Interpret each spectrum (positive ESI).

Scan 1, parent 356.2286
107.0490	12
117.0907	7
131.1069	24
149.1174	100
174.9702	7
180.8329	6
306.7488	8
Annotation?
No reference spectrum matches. Tentative formulas, best first: C15H34NO8+ (73% of fragment height). The first would be C15H30O8 as [M+NH4]+. Under C15H34NO8+: fragment formulas: 149.1174 C7H17O3+, 131.1069 C7H15O2+, 117.0907 C6H13O2+, 107.0490 C7H7O+. It comes off at 1.5 min.

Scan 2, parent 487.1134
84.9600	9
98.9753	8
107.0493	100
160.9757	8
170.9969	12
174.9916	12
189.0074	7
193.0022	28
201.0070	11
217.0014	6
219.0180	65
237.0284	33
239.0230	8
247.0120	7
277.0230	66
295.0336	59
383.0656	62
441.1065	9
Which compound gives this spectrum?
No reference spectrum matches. Tentative formulas, best first: C18H23N4O10S+ (94% of fragment height). Fragments with one fitting formula: 107.0493 C7H7O+. It comes off at 1.6 min.

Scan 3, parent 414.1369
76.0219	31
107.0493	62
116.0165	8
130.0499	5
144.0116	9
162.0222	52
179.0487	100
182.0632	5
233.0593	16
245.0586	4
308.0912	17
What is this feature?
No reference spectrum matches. Tentative formulas, best first: C22H24NO5S+ (95% of fragment height). The first would be C22H23NO5S as [M+H]+. Under C22H24NO5S+: fragments: 308.0912 C18H14NO4+, 233.0593 C16H9O2+, 182.0632 C9H12NOS+, 179.0487 C13H7O+, 162.0222 C5H8NO3S+, 144.0116 C5H6NO2S+, 130.0499 C5H8NO3+, 116.0165 C4H6NOS+, 107.0493 C7H7O+, 76.0219 C2H6NS+. It comes off at 1.6 min.

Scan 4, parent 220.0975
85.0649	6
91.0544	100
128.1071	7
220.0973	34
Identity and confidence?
Best ion formula, uncertain: C12H14NO3+. Estimated probability 0.82. It comes off at 1.5 min.
Fragment ions: 220.0973 = precursor; 91.0544 = C7H7+; 85.0649 = C5H9O+

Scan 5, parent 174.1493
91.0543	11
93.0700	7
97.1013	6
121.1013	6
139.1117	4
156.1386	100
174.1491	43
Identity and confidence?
[M+H]+ of C9H19NO2; best candidate, uncertain: 9-aminononanoic acid, NCCCCCCCCC(=O)O. Estimated probability 0.65. It comes off at 1.7 min.
Candidates for C9H19NO2 [M+H]+, with the chance of each: 9-aminononanoic acid, NCCCCCCCCC(=O)O: 0.65; not listed: 0.35
Fragment ions: 174.1491 = precursor; 156.1386 = C9H18NO+ (loss of H2O); 139.1117 = C9H15O+ (loss of H2O + NH3); 97.1013 = C7H13+ (loss of C2H7NO2); 93.0700 = C7H9+ (loss of C2H11NO2); 91.0543 = C7H7+ (loss of C2H13NO2)

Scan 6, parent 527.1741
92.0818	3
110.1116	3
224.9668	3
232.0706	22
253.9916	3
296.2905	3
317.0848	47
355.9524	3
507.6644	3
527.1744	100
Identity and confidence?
Best ion formula, uncertain: C22H32NaO13+. Estimated probability 0.87. It comes off at 1.8 min.
Candidates for C22H32O13 [M+Na]+, with the chance of each: COc1cc(C=CCO)cc(OC)c1OC1OC(CO)C(O)C(O)C1OC1OCC(O)(CO)C1O: 0.22; Tinosinen, COc1cc(C=CCO)cc(OC)c1OC1OC(CO)C(O)C(OC2OCC(O)(CO)C2O)C1O: 0.19; COc1cc(C=CCO)cc(OC)c1OC1OCC(O)(COC2OC(CO)C(O)C(O)C2O)C1O: 0.15; COc1cc(C=CCO)cc(OC)c1OC1OC(COC2OCC(O)(CO)C2O)C(O)C(O)C1O: 0.07; COc1cc(C=CCO)cc(OC)c1OC1OC(CO)C(O)C(OC2OCC(O)(OC)C2O)C1O: 0.06; not listed: 0.31
Fragment ions: 527.1744 = precursor; 317.0848 = C11H18NaO9+; 232.0706 = C11H13NaO4+•

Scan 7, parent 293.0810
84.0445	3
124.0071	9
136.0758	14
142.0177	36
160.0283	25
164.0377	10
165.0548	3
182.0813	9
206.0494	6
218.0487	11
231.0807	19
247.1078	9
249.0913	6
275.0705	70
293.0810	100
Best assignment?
Reads as calcium adduct ion (CaC12H17N2O4+). Estimated probability 0.71. It comes off at 1.3 min.

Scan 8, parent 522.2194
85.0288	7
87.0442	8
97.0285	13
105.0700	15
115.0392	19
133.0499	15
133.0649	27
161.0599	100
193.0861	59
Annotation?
Tentatively COc1cc(C=CCO)cc(OC)c1OC1OC(CO)C(O)C(O)C1OC1OCC(O)(CO)C1O or a related isomer (C22H32O13, [M+NH4]+). Class: Organooxygen compounds. Estimated probability 0.53. It comes off at 1.8 min.
Candidates for C22H32O13 [M+NH4]+, with the chance of each: Tinosinen, COc1cc(C=CCO)cc(OC)c1OC1OC(CO)C(O)C(OC2OCC(O)(CO)C2O)C1O: 0.28; COc1cc(C=CCO)cc(OC)c1OC1OC(CO)C(O)C(O)C1OC1OCC(O)(CO)C1O: 0.19; COc1cc(C=CCO)cc(OC2OC(CO)C(O)C(O)C2OC2OCC(O)(CO)C2O)c1OC: 0.05; COc1cc(C=CCO)cc(OC)c1OC1OCC(O)(COC2OC(CO)C(O)C(O)C2O)C1O: 0.05; COc1cc(C=CCO)cc(OC)c1OC1OC(COC2OCC(O)(CO)C2O)C(O)C(O)C1O: 0.05; not listed: 0.38
Fragment ions: 193.0861 = C11H13O3+; 161.0599 = C10H9O2+; 133.0649 = C9H9O+; 133.0499 = C5H9O4+; 115.0392 = C5H7O3+; 105.0700 = C8H9+; 97.0285 = C5H5O2+; 87.0442 = C4H7O2+; 85.0288 = C4H5O2+

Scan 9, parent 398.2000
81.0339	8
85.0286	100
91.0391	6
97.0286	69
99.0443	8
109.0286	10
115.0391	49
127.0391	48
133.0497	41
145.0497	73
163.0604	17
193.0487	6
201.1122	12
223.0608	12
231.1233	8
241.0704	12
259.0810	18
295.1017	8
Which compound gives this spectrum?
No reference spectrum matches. Tentative formulas, best first: C20H32NO5S+ (89% of fragment height). Under C20H32NO5S+: fragment formulas: 231.1233 C11H19O5+, 223.0608 C11H11O5+, 201.1122 C10H17O4+, 193.0487 C10H9O4+, 163.0604 C6H11O5+, 145.0497 C6H9O4+, 133.0497 C5H9O4+, 127.0391 C6H7O3+, 115.0391 C5H7O3+, 109.0286 C6H5O2+, 99.0443 C5H7O2+, 97.0286 C5H5O2+, 91.0391 C3H7O3+, 85.0286 C4H5O2+, 81.0339 C5H5O+. It comes off at 1.8 min.

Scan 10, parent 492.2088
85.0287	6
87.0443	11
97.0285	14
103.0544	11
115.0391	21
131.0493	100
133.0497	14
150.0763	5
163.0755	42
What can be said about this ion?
Tentatively COc1cc(C=CCO)ccc1OC1OC(COC2OCC(O)(CO)C2O)C(O)C(O)C1O or a related isomer (C21H30O12, [M+NH4]+). Estimated probability 0.52. It comes off at 1.7 min.
Candidates for C21H30O12 [M+NH4]+, with the chance of each: COc1cc(C=CCO)ccc1OC1OC(CO)C(O)C(OC2OCC(O)(CO)C2O)C1O: 0.06; COc1cc(C=CCOC2OC(COC3OCC(O)(CO)C3O)C(O)C(O)C2O)ccc1O: 0.04; COc1cc(C=CCO)ccc1OC1OC(COC2OCC(O)(CO)C2O)C(O)C(O)C1O: 0.04; not listed: 0.86
Fragment ions: 163.0755 = C10H11O2+; 150.0763 = C5H12NO4+; 133.0497 = C5H9O4+; 131.0493 = C9H7O+; 115.0391 = C5H7O3+; 103.0544 = C8H7+; 97.0285 = C5H5O2+; 87.0443 = C4H7O2+; 85.0287 = C4H5O2+

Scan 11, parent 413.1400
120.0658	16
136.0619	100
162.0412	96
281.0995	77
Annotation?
Likely N6-Threonylcarbamoyladenosine, CC(O)C(NC(=O)Nc1ncnc2c1ncn2C1OC(CO)C(O)C1O)C(=O)O (C15H20N6O8, [M+H]+). Class: Purine nucleosides. Estimated probability 0.76. It comes off at 1.7 min.
Candidates for C15H20N6O8 [M+H]+, with the chance of each: N6-Threonylcarbamoyladenosine, CC(O)C(NC(=O)Nc1ncnc2c1ncn2C1OC(CO)C(O)C1O)C(=O)O: 0.76; not listed: 0.24
Fragment ions: 281.0995 = C10H13N6O4+ (piece *n1cnc2c(NC(=O)NC(C(=O)O)C(C)O)ncnc21); 162.0412 = C6H4N5O+; 136.0619 = C5H6N5+ protonated adenine; 120.0658 = C4H10NO3+ (piece *NC(C(=O)O)C(C)O)

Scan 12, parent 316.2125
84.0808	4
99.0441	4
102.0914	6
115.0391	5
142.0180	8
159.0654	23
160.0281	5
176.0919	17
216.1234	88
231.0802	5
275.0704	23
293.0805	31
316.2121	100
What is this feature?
[M+H]+ of C16H29NO5; best candidate, uncertain: COC(=O)CCC(=O)OCCN1C(C)(C)CC(O)CC1(C)C. Estimated probability 0.62. It comes off at 1.4 min.
Candidates for C16H29NO5 [M+H]+, with the chance of each: COC(=O)CCC(=O)OCCN1C(C)(C)CC(O)CC1(C)C: 0.62; C=C(CC(=O)OC)OOCCN1C(C)(C)CC(O)CC1(C)C: 0.06; COC(=O)CCC(=O)OCCN1C(C)(C)CCC(O)C1(C)C: 0.03; not listed: 0.29
Fragment ions: 316.2121 = precursor; 216.1234 = C10H18NO4+; 176.0919 = C7H14NO4+; 159.0654 = C7H11O4+; 115.0391 = C5H7O3+; 102.0914 = C5H12NO+; 99.0441 = C5H7O2+; 84.0808 = C5H10N+

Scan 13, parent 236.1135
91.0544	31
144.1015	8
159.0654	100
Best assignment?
Likely triacetin, CC(=O)OCC(COC(C)=O)OC(C)=O (C9H14O6, [M+NH4]+). Estimated probability 0.88. It comes off at 1.8 min.
Candidates for C9H14O6 [M+NH4]+, with the chance of each: triacetin, CC(=O)OCC(COC(C)=O)OC(C)=O: 0.88; 1,1-diacetyloxypropan-2-yl acetate, CC(=O)OC(C)C(OC(C)=O)OC(C)=O: 0.04; not listed: 0.08
Fragment ions: 159.0654 = C7H11O4+ (loss of C2H7NO2); 91.0544 = C7H7+

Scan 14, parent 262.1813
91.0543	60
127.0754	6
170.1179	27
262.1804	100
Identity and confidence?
Likely formula C16H24NO2 ([M]+, ion C16H24NO2+). Estimated probability 0.84. It comes off at 1.8 min.
Fragment ions: 262.1804 = precursor; 170.1179 = C9H16NO2+ (loss of C7H8); 127.0754 = C7H11O2+; 91.0543 = C7H7+

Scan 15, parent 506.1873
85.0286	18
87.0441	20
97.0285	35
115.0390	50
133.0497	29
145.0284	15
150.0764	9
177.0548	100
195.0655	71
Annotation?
Likely COc1cc(C=CC(=O)O)ccc1OC1OC(CO)C(O)C(O)C1OC1OCC(O)(CO)C1O or a close isomer (C21H28O13, [M+NH4]+). Estimated probability 0.89. It comes off at 1.7 min.
Candidates for C21H28O13 [M+NH4]+, with the chance of each: COc1cc(C=CC(=O)O)ccc1OC1OC(CO)C(O)C(O)C1OC1OCC(O)(CO)C1O: 0.24; not listed: 0.76
Fragment ions: 195.0655 = C10H11O4+; 177.0548 = C10H9O3+; 150.0764 = C5H12NO4+; 145.0284 = C9H5O2+; 133.0497 = C5H9O4+; 115.0390 = C5H7O3+; 97.0285 = C5H5O2+; 87.0441 = C4H7O2+; 85.0286 = C4H5O2+

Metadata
Source: Cucumis melo
Mass spectrometer: Q Exactive
This injection: material: root, start section; time: 5 days; treatment: Pseudomonas 1606 plus Bacillus 3610
Project: bacterized roots
Repository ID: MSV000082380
